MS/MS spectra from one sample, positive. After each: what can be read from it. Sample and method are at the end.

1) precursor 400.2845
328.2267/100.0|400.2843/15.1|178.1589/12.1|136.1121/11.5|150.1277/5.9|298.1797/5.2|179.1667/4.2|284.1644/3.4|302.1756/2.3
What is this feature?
The ion is C25H38NO3+. Retention time: 3.9 min.

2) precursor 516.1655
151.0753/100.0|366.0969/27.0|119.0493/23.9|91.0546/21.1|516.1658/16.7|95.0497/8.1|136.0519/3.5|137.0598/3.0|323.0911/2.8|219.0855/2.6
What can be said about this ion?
Small ions: 95.0497 C6H7O+, 91.0546 C7H7+. Possible markers: 91.0546 (benzyl or tropylium). Retention time: 3.9 min.

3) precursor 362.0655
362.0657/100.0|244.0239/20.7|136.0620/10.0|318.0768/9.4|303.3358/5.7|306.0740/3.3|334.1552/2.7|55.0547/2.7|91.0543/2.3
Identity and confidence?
Neutral losses: CO2 to 318.0768. Small ions: 136.0620 C5H6N5+, 91.0543 C7H7+, 55.0547 C4H7+. Possible markers: 136.0620 (protonated adenine). Retention time: 3.9 min.

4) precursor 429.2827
429.2816/100.0 (C21H42NaO7+ precursor)|133.0648/11.4 (C9H9O+)|387.2359/11.4 (C18H36NaO7+ (C3H6 lost))|218.1163/5.7|329.2306/5.4 (C16H34NaO5+ (C5H8O2 lost))|167.0553/2.3 (C5H11O6+)|359.0291/2.3|91.0578/2.0|397.2847/2.0|89.9080/1.8
What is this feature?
Ion formula probably C21H42NaO7+. Another ion of the same compound would help confirm this. Retention time: 4.0 min.

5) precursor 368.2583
368.2584/100.0 (C24H34NO2+ precursor)|220.2060/25.9 (C15H26N+ (C9H8O2 lost))|131.0491/12.0 (C9H7O+)|103.0547/11.7 (C8H7+)|107.0492/10.0 (C7H7O+)|180.1741/6.8|181.1781/6.8|105.0701/6.1 (C8H9+)|144.0809/4.1 (C10H10N+)|237.0662/4.0
What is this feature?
C24H34NO2+; most likely C24H33NO2 as [M+H]+. No structure assigned. Retention time: 4.0 min.

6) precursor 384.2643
228.1747/100.0 (C16H22N+ (C7H12N2O2 lost))|384.2643/88.7 (C23H34N3O2+ precursor)|237.1960/62.0 (C14H25N2O+ (C9H9NO lost))|91.0547/42.6 (C7H7+)|267.0652/29.7|136.1122/28.9 (C9H14N+)|84.0813/28.2 (C5H10N+)|69.0705/24.6 (C5H9+)|273.1962/19.1 (C17H25N2O+ (C6H9NO lost))|137.1198/10.8
Identity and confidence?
Ion formula probably C23H34N3O2+. Retention time: 4.1 min.

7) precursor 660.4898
59.0498/100.0 (C3H7O+)|103.0757/43.4 (C5H11O2+)|117.0913/12.7 (C6H13O2+)|161.1176/6.4 (C8H17O3+)|57.0340/5.1 (C3H5O+)|303.3471/4.7|101.0602/3.5|402.4042/2.6|175.1330/2.5|73.0291/2.4
What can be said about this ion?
C32H70NO12+; most likely C32H66O12 as [M+NH4]+. No structure assigned. Likely class: Organooxygen compounds. Retention time: 4.1 min.

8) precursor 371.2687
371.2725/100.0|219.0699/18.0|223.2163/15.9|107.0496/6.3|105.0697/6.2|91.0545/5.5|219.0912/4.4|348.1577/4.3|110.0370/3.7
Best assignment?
Ion formula probably C23H35N2O2+. This scan alone may not settle the call. Retention time: 4.1 min.

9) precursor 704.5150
89.0602/100.0 (C4H9O2+)|59.0498/87.1 (C3H7O+)|147.1015/19.8 (C7H15O3+)|117.0912/16.3 (C6H13O2+)|57.0343/5.9 (C3H5O+)|87.0446/4.8 (C4H7O2+)|205.1421/3.9|303.3232/3.4|175.1324/3.3|285.0559/2.7
Best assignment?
C34H74NO13+; most likely C34H70O13 as [M+NH4]+. No structure assigned. This scan alone may not settle the call. Retention time: 4.1 min.

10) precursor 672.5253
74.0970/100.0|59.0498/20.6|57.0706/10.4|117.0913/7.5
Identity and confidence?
Small ions: 117.0913 C6H13O2+, 74.0970 C4H12N+. Retention time: 4.1 min.

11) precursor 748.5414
133.0860/100.0 (C6H13O3+)|89.0602/99.9 (C4H9O2+)|59.0498/32.9 (C3H7O+)|87.0445/8.7 (C4H7O2+)|117.0912/7.3 (C6H13O2+)|218.9259/7.2|191.1275/5.3 (C9H19O4+)|57.0342/4.4 (C3H5O+)|103.0755/2.9|107.0704/2.9
Best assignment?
Ion formula probably C36H78NO14+. Retention time: 4.2 min.

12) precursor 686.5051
74.0970/100.0 (C4H12N+)|303.3157/18.2|59.0498/15.3 (C3H7O+)|131.0701/9.9 (C6H11O3+)|85.0623/4.4
Identity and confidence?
Ion formula probably C34H72NO12+. Another ion of the same compound would help confirm this. Retention time: 4.2 min.

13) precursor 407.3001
57.0342/100.0 (C3H5O+)|220.2060/34.6|59.0498/34.0 (C3H7O+)|188.0706/9.9|146.0598/9.7|99.0808/9.7 (C6H11O+)|115.0758/9.1 (C6H11O2+)|157.1229/7.1 (C9H17O2+)|81.0703/6.8 (C6H9+)|97.0651/3.3
Identity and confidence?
[M+H]+ of C21H42O7; a weak lead is C=CCOCC(C)OCC(C)OCC(C)OCC(C)OCC(C)OCC(C)O or something close to it. Likely class: Organooxygen compounds. Retention time: 4.2 min.
Candidates, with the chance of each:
C=CCOCC(C)OCC(C)OCC(C)OCC(C)OCC(C)OCC(C)O as [M+H]+, p=0.42
PPG (7), CC(O)COC(C)COC(C)COC(C)COC(C)COC(C)COC(C)CO as [M+H-H2O]+, p=0.09
not listed, p=0.49

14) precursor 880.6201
89.0602/100.0 (C4H9O2+)|133.0861/33.8 (C6H13O3+)|87.0448/13.5 (C4H7O2+)|177.1121/10.5 (C8H17O4+)|303.3390/8.0|117.0916/7.1 (C6H13O2+)|131.0708/4.7 (C6H11O3+)|107.0707/3.3|178.1545/3.1|601.4936/3.1
Best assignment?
C42H90NO17+; most likely C42H86O17 as [M+NH4]+. No structure assigned. Retention time: 4.2 min.
Candidates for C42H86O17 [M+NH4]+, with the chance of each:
CCCCCCCCCCOCCOCCOCCOCCOCCOCCOCCOCCOCCOCCOCCOCCOCCOCCOCCOCCO, p=0.30
not listed, p=0.70

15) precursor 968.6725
89.0601/100.0 (C4H9O2+)|133.0857/42.1 (C6H13O3+)|87.0445/23.8 (C4H7O2+)|117.0909/15.7 (C6H13O2+)|303.3181/11.1|177.1116/9.5 (C8H17O4+)|374.2537/7.2 (C19H36NO6+)|228.7768/7.0|569.6244/6.8|303.3502/6.7
Identity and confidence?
C46H98NO19+; most likely C46H94O19 as [M+NH4]+. No structure assigned. Retention time: 4.2 min.
Candidates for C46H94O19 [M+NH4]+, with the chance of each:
CCCCCCCCCCOCCOCCOCCOCCOCCOCCOCCOCCOCCOCCOCCOCCOCCOCCOCCOCCOCCOCCO, p=0.30
not listed, p=0.70

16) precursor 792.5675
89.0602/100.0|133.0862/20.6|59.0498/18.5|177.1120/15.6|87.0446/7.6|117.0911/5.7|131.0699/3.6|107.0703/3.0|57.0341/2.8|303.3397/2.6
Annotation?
Small ions: 133.0862 C6H13O3+, 117.0911 C6H13O2+, 89.0602 C4H9O2+, 87.0446 C4H7O2+. Possible markers: 133.0862 (polyethylene glycol unit), 89.0602 (polyethylene glycol unit). Retention time: 4.2 min.

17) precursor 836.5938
89.0602/100.0 (C4H9O2+)|133.0861/60.4 (C6H13O3+)|59.0498/20.6 (C3H7O+)|219.1893/10.9|87.0443/10.0 (C4H7O2+)|177.1126/5.7 (C8H17O4+)|306.7216/4.9|176.9897/4.3|376.8822/4.3|273.8499/4.3
What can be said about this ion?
Ion formula probably C40H86NO16+. Retention time: 4.2 min.
Candidates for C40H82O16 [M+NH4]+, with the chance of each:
CCCCCCCCCCOCCOCCOCCOCCOCCOCCOCCOCCOCCOCCOCCOCCOCCOCCOCCO, p=0.39
not listed, p=0.61

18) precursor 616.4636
59.0498/100.0 (C3H7O+)|117.0913/19.4 (C6H13O2+)|57.0342/15.3 (C3H5O+)|217.0624/8.0|115.0757/4.8 (C6H11O2+)|175.1330/4.0|99.0811/3.5|101.0966/2.7
Identity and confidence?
[M+NH4]+ of C30H62O11, probably PPG (10), CC(O)COC(C)COC(C)COC(C)COC(C)COC(C)COC(C)COC(C)COC(C)COC(C)CO. Retention time: 4.2 min.
Candidates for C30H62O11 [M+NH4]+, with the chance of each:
PPG (10), CC(O)COC(C)COC(C)COC(C)COC(C)COC(C)COC(C)COC(C)COC(C)COC(C)CO, p=0.81
CC(O)COC(C)COC(C)COC(C)COC(C)COCC(C)OCC(C)OCC(C)OCC(C)OCC(C)O, p=0.06
not listed, p=0.13

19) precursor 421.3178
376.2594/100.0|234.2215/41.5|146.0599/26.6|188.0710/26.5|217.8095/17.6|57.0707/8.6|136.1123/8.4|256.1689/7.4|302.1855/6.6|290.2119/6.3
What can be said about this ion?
Small ions: 136.1123 C9H14N+. Retention time: 4.2 min.

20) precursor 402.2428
402.2418/100.0 (C27H32NO2+ precursor)|254.1903/48.2 (C18H24N+ (C9H8O2 lost))|103.0547/28.6 (C8H7+)|131.0492/19.8 (C9H7O+)|107.0495/19.4 (C7H7O+)|217.2108/11.8|105.0700/7.2 (C8H9+)|79.0545/5.8 (C6H7+)|303.3327/4.1|285.0648/2.8
Which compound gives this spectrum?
Ion formula probably C27H32NO2+. Retention time: 4.3 min.

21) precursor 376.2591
376.2591/100.0 (C21H34N3O3+ precursor)|57.0706/22.5 (C4H9+ from *C(C)(C)C)|302.1861/20.9 (C17H24N3O2+ (C4H10O lost))|293.1858/11.5|209.1284/11.3 (C11H17N2O2+ (C10H17NO lost))|292.2018/11.0 (C16H26N3O2+ from *Nc1cc(NC(=O)C(C)(C)C)cc(NC(=O)C(C)(C)C)c1)|275.1752/5.8 (C16H23N2O2+ from *c1cc(NC(=O)C(C)(C)C)cc(NC(=O)C(C)(C)C)c1)|218.1287/4.0 (C12H16N3O+ (C9H18O2 lost))|358.2489/2.4 (C21H32N3O2+ (H2O lost))|126.0551/2.0 (C6H8NO2+)
Annotation?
[M+H]+ of C21H33N3O3, probably CC(C)(C)C(=O)Nc1cc(NC(=O)C(C)(C)C)cc(NC(=O)C(C)(C)C)c1. Likely class: Benzene and substituted derivatives. Retention time: 4.3 min.
Candidates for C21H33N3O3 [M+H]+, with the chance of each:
CC(C)(C)C(=O)Nc1cc(NC(=O)C(C)(C)C)cc(NC(=O)C(C)(C)C)c1, p=0.75
not listed, p=0.25

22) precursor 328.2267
328.2270/100.0 (C21H30NO2+ precursor)|136.1122/28.4 (C9H14N+ (C12H16O2 lost))|178.1589/26.4 (C12H20N+ (C9H10O2 lost))|150.1279/16.3 (C10H16N+ (C11H14O2 lost))|105.0703/14.7 (C8H9+)|298.1797/11.2|179.1672/8.7|69.0706/8.2 (C5H9+)|284.1643/6.2 (C18H22NO2+ (C3H8 lost))|208.1331/5.9 (C12H18NO2+ (C9H12 lost))
Identity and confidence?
C21H30NO2+; most likely C21H29NO2 as [M+H]+. No structure assigned. Retention time: 4.3 min.

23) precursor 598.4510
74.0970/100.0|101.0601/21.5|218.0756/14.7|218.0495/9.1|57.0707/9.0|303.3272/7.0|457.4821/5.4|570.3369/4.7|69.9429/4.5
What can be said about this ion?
Small ions: 101.0601 C5H9O2+, 74.0970 C4H12N+. Retention time: 4.3 min.

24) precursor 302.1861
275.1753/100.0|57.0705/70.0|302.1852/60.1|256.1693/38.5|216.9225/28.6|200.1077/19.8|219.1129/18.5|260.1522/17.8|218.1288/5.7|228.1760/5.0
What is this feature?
Neutral losses: HCN to 275.1753. Small ions: 57.0705 C4H9+. Retention time: 4.4 min.

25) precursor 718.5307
59.0498/100.0 (C3H7O+)|103.0756/35.8 (C5H11O2+)|117.0910/12.1 (C6H13O2+)|219.0541/9.3|57.0342/8.6 (C3H5O+)|161.1174/6.9 (C8H17O3+)|219.0798/5.3|101.0600/3.3|281.0482/2.8|81.9252/2.6
Annotation?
C35H76NO13+; most likely C35H72O13 as [M+NH4]+. No structure assigned. Retention time: 4.4 min.

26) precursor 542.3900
101.0601/100.0 (C5H9O2+)|59.0498/18.7 (C3H7O+)|216.9134/14.5|117.0912/4.0 (C6H13O2+)|303.3242/3.3|519.4125/2.4
Best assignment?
C26H56NO10+; most likely C26H52O10 as [M+NH4]+. No structure assigned. Retention time: 4.4 min.
Candidates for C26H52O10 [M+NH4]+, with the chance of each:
CC(=O)OCC(C)OCC(C)OCC(C)OCC(C)OCC(C)OCC(C)OCC(C)OCC(C)O (in silico), p=0.15
CC(=O)OCCCOCCCOCCCOCCCOCCCOCCCOCCCOCCCO, p=0.09
CC(=O)OC(C)COC(C)COC(C)COC(C)COC(C)COC(C)COC(C)COC(C)CO (in silico), p=0.03
not listed, p=0.73

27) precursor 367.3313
183.1855/100.0 (C11H23N2+ (C11H20O2 lost))|367.3317/77.5 (C22H43N2O2+ precursor)|349.3211/58.0|184.1695/11.8 (C11H22NO+ (C11H21NO lost))|166.1590/9.1 (C11H20N+)|180.1745/8.1 (C12H22N+ (C10H21NO2 lost))|149.1324/5.7 (C11H17+)|69.0705/5.6 (C5H9+)|83.0861/4.7 (C6H11+)|303.3334/4.3
What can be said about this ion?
[M+H]+ of C22H42N2O2, probably 1,13-diazacyclotetracosane-2,14-dione, O=C1CCCCCCCCCCNC(=O)CCCCCCCCCCN1. Retention time: 4.4 min.
Candidates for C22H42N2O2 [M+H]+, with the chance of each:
1,13-diazacyclotetracosane-2,14-dione, O=C1CCCCCCCCCCNC(=O)CCCCCCCCCCN1, p=0.76
not listed, p=0.24

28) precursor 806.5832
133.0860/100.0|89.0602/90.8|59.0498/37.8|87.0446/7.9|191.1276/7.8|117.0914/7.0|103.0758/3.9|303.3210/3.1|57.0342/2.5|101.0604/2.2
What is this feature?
Small ions: 133.0860 C6H13O3+, 117.0914 C6H13O2+, 89.0602 C4H9O2+, 87.0446 C4H7O2+. Possible markers: 133.0860 (polyethylene glycol unit), 89.0602 (polyethylene glycol unit). Retention time: 4.4 min.

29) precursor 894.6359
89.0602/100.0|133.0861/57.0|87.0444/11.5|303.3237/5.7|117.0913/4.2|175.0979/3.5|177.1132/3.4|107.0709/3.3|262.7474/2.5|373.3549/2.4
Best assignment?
Small ions: 133.0861 C6H13O3+, 89.0602 C4H9O2+, 87.0444 C4H7O2+. Possible markers: 133.0861 (polyethylene glycol unit), 89.0602 (polyethylene glycol unit). Retention time: 4.4 min.

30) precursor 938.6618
89.0602/100.0 (C4H9O2+)|133.0860/34.6 (C6H13O3+)|87.0446/16.6 (C4H7O2+)|303.3238/10.4|177.1124/9.1 (C8H17O4+)|107.0705/5.0 (C4H11O3+)|117.0911/4.3 (C6H13O2+)|825.0092/3.3|73.0654/3.3|911.4592/3.0
What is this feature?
[M+NH4]+ of C45H92O18; a weak lead is CCCCCCCCCCCOCCOCCOCCOCCOCCOCCOCCOCCOCCOCCOCCOCCOCCOCCOCCOCCOCCO or something close to it. Retention time: 4.4 min.
Candidates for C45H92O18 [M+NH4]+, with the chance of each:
CCCCCCCCCCCOCCOCCOCCOCCOCCOCCOCCOCCOCCOCCOCCOCCOCCOCCOCCOCCOCCO, p=0.50
not listed, p=0.50

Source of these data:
Source: Staphylococcus
Acquired on: Q Exactive HF
Study design: Butanol-extracted peptides from bacterial culture supernatants of Staphylococcus were analysed by non-targeted LC-MS/MS. The design includes heterologous expression of an antimicrobial peptide gene cluster and knockouts of individual cluster genes, plus cultures in different media.
Preparation in this study: Butanol extraction of culture supernatant; LC-MS/MS on Q Exactive HF.
Sample: medium: BM
Data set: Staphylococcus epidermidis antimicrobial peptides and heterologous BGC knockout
Keywords: Antimicrobial Peptides, Non-targeted Metabolomics
